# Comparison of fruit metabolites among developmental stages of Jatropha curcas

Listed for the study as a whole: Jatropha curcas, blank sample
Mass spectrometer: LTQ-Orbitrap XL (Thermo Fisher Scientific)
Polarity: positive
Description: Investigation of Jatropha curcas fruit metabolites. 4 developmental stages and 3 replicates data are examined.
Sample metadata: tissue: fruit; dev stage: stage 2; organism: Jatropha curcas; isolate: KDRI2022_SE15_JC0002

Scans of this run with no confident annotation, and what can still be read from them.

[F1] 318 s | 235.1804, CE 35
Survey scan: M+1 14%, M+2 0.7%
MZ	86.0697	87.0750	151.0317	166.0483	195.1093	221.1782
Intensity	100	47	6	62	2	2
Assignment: Best ion formula, uncertain: C14H23N2O+. Some main peaks are unassigned, so the spectrum may be mixed.

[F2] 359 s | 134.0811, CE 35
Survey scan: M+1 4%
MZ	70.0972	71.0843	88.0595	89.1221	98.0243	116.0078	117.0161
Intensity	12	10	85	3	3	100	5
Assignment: Best ion formula, uncertain: C5H12NO3+. This scan alone may not settle the call. Some main peaks are unassigned, so the spectrum may be mixed.

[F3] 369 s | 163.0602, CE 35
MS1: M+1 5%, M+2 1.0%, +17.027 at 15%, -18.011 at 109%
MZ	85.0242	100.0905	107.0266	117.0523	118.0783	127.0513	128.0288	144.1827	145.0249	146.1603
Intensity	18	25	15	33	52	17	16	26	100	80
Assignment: Best ion formula, uncertain: C6H11O5+. The call may need more than this one scan. Some main peaks are unassigned, so the spectrum may be mixed.

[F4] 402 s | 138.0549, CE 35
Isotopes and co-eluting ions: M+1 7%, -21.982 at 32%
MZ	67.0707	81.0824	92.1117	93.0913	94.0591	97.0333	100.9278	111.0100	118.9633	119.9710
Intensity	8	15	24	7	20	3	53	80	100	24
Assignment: Best ion formula, uncertain: C7H8NO2+. Some main peaks are unassigned, so the spectrum may be mixed.

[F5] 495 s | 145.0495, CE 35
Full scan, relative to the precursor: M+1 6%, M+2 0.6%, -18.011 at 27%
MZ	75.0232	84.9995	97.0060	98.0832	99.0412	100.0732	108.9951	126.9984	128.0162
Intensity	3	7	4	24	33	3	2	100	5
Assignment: Composition C6H9O4+; not identified further. Some main peaks are unassigned, so the spectrum may be mixed.

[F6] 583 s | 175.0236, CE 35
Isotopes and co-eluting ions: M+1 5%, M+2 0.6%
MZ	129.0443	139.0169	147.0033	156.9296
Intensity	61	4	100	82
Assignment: Reads as inorganic or metal-containing ion. This scan alone may not settle the call.

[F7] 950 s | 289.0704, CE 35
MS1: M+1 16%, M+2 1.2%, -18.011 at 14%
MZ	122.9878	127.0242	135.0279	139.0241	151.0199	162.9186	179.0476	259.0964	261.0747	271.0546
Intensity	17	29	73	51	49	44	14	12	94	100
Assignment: Best ion formula, uncertain: C15H13O6+. The call may need more than this one scan.

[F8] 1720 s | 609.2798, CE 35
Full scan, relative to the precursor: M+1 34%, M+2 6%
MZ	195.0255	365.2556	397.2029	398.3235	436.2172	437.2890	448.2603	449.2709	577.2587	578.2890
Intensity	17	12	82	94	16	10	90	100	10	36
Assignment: Tentatively Reserpine, COC(=O)C1C2CC3c4[nH]c5cc(OC)ccc5c4CCN3CC2CC(OC(=O)c2cc(OC)c(OC)c(OC)c2)C1OC (C33H40N2O9, [M+H]+). This scan alone may not settle the call.
Candidates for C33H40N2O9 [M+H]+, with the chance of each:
Reserpine, COC(=O)C1C2CC3c4[nH]c5cc(OC)ccc5c4CCN3CC2CC(OC(=O)c2cc(OC)c(OC)c(OC)c2)C1OC, p=0.52
Methoserpidine, COC(=O)C1C2CC3c4[nH]c5ccc(OC)cc5c4CCN3CC2CC(OC(=O)c2cc(OC)c(OC)c(OC)c2)C1OC, p=0.04
other, p=0.44
Peak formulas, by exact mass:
577.2587: C32H37N2O8+ (CH4O lost)
449.2709: C29H37O4+ (C4H4N2O5 lost)
397.2029: C24H29O5+
195.0255: C4H7N2O7+
